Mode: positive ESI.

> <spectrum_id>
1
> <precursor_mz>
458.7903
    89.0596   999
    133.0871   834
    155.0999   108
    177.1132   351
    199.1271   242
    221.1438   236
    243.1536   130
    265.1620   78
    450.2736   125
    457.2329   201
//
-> Fragments with one fitting formula: 89.0596 C4H9O2+. Often a marker: 89.0596 (polyethylene glycol unit); isomers are possible. No formula scored well. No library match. Elutes at 3.3 min.

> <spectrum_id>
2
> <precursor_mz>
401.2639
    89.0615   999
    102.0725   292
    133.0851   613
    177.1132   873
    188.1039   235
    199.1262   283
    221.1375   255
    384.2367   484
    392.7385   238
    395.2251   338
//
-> Tentative composition C20H37N2O6+. A better scan would help confirm this. Much of the strong signal is not assigned to this ion. Elutes at 3.2 min.

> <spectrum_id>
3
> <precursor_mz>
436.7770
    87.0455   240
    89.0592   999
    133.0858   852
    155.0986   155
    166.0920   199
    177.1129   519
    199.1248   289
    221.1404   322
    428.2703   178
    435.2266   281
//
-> Fragments with one fitting formula: 89.0592 C4H9O2+. Often a marker: 89.0592 (polyethylene glycol unit); isomers are possible. No formula scored well. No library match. Elutes at 3.3 min.

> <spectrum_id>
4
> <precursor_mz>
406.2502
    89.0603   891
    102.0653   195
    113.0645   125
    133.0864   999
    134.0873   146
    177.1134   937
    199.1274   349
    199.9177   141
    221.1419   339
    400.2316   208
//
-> Fragments with one fitting formula: 102.0653 C3H8N3O+, 89.0603 C4H9O2+. Often a marker: 89.0603 (polyethylene glycol unit); isomers are possible. No formula scored well. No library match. Elutes at 3.3 min.

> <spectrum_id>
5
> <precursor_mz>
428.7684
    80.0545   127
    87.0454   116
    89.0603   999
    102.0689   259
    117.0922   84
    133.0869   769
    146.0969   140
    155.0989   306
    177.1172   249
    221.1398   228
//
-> Fragments with one fitting formula: 146.0969 C10H12N+, 89.0603 C4H9O2+. Often a marker: 89.0603 (polyethylene glycol unit); isomers are possible. No formula scored well. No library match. Elutes at 3.3 min.

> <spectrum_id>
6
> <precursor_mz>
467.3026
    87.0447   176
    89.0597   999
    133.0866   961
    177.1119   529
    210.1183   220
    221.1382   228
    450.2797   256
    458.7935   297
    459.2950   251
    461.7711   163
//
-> Tentative composition C26H43O7+. A better scan would help confirm this. Elutes at 3.3 min.
Fragment ions: 87.0447: C4H7O2+

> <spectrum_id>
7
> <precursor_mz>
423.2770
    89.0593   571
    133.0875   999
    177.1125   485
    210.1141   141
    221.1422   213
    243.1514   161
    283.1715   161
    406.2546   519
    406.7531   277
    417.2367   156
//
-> Fragments with one fitting formula: 89.0593 C4H9O2+. Often a marker: 89.0593 (polyethylene glycol unit); isomers are possible. No formula scored well. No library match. Elutes at 3.3 min.

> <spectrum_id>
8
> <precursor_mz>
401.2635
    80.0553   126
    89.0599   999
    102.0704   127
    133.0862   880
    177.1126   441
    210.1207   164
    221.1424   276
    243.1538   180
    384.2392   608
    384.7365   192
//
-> Tentative composition C20H37N2O6+. A better scan would help confirm this. Elutes at 3.2 min.
Fragment ions: 89.0599: C4H9O2+ | 177.1126: C8H17O4+ | 384.2392: C20H34NO6+ (loss of NH3)

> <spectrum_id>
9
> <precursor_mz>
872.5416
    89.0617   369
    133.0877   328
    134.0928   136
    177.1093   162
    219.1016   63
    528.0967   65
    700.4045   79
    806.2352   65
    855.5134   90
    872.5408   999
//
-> Tentative composition C38H82NO20+. Elutes at 3.3 min.

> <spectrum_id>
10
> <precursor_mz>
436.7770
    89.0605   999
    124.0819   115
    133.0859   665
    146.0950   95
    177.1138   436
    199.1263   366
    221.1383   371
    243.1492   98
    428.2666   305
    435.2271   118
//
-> Fragments with one fitting formula: 89.0605 C4H9O2+. Often a marker: 89.0605 (polyethylene glycol unit); isomers are possible. No formula scored well. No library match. Elutes at 3.3 min.

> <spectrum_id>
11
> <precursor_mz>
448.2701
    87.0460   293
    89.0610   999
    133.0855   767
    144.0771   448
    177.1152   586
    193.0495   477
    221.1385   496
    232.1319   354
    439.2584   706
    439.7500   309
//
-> No formula scored well. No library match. Elutes at 3.3 min.

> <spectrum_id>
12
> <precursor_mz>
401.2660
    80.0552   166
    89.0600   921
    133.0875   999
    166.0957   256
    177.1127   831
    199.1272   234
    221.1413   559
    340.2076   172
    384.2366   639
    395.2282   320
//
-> Tentative composition C20H37N2O6+. A better scan would help confirm this. Elutes at 3.2 min.
Fragment ions: 89.0600: C4H9O2+ | 177.1127: C8H17O4+ | 221.1413: C13H19NO2+• | 384.2366: C20H34NO6+ (loss of NH3)

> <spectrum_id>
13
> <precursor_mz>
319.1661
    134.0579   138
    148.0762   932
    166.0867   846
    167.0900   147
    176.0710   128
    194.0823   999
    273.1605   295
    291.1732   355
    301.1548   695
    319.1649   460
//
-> Likely formula C17H22N2O4 ([M+H]+, ion C17H23N2O4+). Elutes at 3.3 min.
Fragment ions: 148.0762: C9H10NO+ | 166.0867: C9H12NO2+ | 176.0710: C10H10NO2+ | 273.1605: C16H21N2O2+ (loss of CH2O2) | 301.1548: C17H21N2O3+ (loss of H2O) | 319.1649: C17H23N2O4+ precursor

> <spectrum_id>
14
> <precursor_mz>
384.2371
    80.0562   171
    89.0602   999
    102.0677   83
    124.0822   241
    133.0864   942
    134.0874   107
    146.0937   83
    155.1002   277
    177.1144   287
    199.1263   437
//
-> Tentative composition C20H34NO6+. A better scan would help confirm this. Elutes at 3.2 min.
Fragment ions: 89.0602: C4H9O2+ | 177.1144: C11H15NO+•

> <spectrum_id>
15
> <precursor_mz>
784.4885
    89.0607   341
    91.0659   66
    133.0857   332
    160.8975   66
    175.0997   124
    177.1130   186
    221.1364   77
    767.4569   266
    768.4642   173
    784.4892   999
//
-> Tentative composition C34H74NO18+. Elutes at 3.2 min.

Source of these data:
Species: Homo sapiens
MS platform: maXis impact HD
Preparation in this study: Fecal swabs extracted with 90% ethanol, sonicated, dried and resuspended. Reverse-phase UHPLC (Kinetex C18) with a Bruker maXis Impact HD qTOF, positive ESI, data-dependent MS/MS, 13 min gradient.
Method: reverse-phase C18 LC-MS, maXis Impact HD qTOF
Material: stool (fecal swab)
Extract: 90% ethanol-water
Dataset: American Gut Phase 1 - Metabolomics
Keywords: human, stool, fecal, metabolome
